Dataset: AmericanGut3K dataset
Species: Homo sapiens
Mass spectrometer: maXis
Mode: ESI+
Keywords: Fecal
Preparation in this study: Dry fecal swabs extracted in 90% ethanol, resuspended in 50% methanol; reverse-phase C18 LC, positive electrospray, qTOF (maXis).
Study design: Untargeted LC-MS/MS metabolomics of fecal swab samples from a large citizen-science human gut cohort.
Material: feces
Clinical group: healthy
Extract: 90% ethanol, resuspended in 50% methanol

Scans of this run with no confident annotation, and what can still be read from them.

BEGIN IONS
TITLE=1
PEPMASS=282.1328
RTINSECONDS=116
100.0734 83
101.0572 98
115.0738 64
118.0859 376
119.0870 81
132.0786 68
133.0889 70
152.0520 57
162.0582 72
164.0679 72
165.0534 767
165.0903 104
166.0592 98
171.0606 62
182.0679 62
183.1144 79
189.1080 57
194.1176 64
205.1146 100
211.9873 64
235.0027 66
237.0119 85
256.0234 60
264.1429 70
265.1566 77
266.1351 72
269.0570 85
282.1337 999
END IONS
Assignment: Likely formula C14H19NO5 ([M+H]+, ion C14H20NO5+).
Assigned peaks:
115.0738 C6H11O2+
118.0859 C5H12NO2+
165.0534 C9H9O3+
165.0903 C10H13O2+
194.1176 C11H16NO2+
282.1337 C14H20NO5+ precursor

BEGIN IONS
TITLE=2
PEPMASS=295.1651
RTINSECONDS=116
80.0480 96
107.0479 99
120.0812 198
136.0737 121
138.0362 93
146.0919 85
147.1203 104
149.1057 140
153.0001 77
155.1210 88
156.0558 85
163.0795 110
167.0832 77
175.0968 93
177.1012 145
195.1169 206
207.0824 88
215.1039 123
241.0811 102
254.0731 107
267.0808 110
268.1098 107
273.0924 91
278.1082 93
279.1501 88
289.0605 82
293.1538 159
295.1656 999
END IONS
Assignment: Ion formula probably C15H23N2O4+. This scan alone may not settle the call.

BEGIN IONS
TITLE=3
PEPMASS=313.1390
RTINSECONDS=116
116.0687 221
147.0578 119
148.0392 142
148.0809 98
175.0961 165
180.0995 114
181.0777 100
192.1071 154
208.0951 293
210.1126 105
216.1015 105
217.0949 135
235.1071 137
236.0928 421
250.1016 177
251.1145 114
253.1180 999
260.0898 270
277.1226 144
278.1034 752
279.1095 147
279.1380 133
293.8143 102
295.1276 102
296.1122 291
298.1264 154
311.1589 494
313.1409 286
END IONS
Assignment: Ion formula probably C14H21N2O6+.

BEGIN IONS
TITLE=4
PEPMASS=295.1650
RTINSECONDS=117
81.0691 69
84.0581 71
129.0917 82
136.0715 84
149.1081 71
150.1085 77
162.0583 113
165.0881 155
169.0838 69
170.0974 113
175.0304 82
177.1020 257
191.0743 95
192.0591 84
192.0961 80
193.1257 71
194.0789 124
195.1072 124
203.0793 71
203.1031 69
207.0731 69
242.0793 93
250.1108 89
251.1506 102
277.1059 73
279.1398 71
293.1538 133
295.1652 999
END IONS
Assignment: The ion is C15H23N2O4+. This scan alone may not settle the call.

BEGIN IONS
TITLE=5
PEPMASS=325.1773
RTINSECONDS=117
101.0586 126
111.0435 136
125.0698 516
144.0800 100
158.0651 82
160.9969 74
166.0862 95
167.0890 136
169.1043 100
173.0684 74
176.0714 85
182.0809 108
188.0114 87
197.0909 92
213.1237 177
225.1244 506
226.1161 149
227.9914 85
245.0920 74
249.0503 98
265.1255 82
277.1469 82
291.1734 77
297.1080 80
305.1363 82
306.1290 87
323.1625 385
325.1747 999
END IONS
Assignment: Ion formula probably C16H25N2O5+. This scan alone may not settle the call.

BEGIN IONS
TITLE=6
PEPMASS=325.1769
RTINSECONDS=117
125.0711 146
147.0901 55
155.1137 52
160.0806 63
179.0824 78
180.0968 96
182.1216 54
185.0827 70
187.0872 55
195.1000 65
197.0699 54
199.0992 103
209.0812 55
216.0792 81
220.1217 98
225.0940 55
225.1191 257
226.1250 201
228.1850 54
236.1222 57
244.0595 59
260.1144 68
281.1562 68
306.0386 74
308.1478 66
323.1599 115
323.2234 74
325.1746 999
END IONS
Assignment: Ion formula probably C16H25N2O5+. This scan alone may not settle the call.

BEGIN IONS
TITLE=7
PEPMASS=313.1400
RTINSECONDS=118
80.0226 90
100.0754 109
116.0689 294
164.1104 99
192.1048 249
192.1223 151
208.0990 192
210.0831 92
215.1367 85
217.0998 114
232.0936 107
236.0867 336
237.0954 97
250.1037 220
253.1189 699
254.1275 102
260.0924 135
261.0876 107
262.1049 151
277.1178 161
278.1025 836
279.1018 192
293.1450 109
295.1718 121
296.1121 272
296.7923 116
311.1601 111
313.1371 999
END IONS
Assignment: Ion formula probably C14H21N2O6+. This scan alone may not settle the call.

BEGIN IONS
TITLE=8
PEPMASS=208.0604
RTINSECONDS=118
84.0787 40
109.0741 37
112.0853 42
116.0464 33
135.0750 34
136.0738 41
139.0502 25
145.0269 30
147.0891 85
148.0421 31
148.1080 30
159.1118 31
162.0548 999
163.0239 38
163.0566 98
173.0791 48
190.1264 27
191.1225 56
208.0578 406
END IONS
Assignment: Likely formula C10H9NO4 ([M+H]+, ion C10H10NO4+). This scan alone may not settle the call.
Assigned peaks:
162.0548 C9H8NO2+
208.0578 C10H10NO4+ precursor

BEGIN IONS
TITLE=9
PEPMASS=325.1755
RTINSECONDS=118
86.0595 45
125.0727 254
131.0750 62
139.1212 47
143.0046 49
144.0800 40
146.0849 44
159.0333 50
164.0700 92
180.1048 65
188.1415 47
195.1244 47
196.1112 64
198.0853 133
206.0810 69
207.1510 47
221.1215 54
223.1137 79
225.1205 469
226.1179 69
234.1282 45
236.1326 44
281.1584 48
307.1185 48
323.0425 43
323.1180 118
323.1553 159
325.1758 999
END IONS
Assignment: Ion formula probably C16H25N2O5+. This scan alone may not settle the call.

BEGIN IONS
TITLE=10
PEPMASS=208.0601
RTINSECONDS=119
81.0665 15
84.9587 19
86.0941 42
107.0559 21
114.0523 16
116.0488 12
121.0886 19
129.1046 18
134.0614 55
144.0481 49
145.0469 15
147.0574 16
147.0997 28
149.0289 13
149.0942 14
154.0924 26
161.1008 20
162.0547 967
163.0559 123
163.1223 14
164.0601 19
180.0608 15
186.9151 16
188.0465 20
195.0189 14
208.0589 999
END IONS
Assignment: Likely formula C10H9NO4 ([M+H]+, ion C10H10NO4+). Likely class: Indoles and derivatives. This scan alone may not settle the call.
Structure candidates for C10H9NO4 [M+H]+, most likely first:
2-(7-hydroxy-2-oxo-1,3-dihydroindol-3-yl)acetic acid, O=C(O)CC1C(=O)Nc2c(O)cccc21: 0.12
2-(6-hydroxy-2-oxo-1,3-dihydroindol-3-yl)acetic acid, O=C(O)CC1C(=O)Nc2cc(O)ccc21: 0.04
2-(5-hydroxy-2-oxo-1,3-dihydroindol-3-yl)acetic acid, O=C(O)CC1C(=O)Nc2ccc(O)cc21 (in silico): 0.03
none of these: 0.81
Assigned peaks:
162.0547 C9H8NO2+
208.0589 C10H10NO4+ precursor

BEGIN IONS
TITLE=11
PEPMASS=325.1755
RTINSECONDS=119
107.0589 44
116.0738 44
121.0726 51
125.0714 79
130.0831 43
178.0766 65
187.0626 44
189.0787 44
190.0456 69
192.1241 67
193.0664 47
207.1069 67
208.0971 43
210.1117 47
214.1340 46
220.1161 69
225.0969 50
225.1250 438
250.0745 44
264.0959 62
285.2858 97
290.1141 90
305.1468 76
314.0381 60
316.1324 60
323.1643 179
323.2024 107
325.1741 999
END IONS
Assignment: Ion formula probably C16H25N2O5+. This scan alone may not settle the call.

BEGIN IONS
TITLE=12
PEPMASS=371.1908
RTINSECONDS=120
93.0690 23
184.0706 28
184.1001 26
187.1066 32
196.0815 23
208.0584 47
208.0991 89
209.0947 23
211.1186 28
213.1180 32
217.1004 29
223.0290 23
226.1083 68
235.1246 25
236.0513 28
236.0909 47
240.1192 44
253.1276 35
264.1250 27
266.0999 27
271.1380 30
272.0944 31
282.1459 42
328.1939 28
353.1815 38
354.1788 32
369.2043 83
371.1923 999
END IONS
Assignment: Fragments with one fitting formula: 93.0690 C7H9+.

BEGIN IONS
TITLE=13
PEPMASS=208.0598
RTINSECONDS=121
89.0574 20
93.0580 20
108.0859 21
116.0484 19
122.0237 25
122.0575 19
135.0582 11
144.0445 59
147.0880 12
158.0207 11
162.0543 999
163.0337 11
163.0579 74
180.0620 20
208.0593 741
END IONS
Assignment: Likely formula C10H9NO4 ([M+H]+, ion C10H10NO4+).
Assigned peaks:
144.0445 C9H6NO+
162.0543 C9H8NO2+
208.0593 C10H10NO4+ precursor

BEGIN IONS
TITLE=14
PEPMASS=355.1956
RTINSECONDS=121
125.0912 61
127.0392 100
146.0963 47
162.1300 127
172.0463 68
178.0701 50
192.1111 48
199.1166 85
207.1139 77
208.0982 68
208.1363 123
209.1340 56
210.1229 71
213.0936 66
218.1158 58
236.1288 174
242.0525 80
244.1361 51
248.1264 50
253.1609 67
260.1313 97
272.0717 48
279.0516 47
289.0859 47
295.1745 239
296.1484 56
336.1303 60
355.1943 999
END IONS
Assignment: Precursor loses C2H4O2 to 295.1745. Fragments with one fitting formula: 146.0963 C10H12N+, 127.0392 C6H7O3+.

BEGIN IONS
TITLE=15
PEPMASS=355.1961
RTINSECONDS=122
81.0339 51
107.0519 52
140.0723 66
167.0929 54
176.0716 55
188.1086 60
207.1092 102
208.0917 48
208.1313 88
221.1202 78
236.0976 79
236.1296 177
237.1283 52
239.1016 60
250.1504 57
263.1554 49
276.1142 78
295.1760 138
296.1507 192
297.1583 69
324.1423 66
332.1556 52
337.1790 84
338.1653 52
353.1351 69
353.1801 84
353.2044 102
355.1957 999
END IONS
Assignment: Fragments with one fitting formula: 81.0339 C5H5O+.
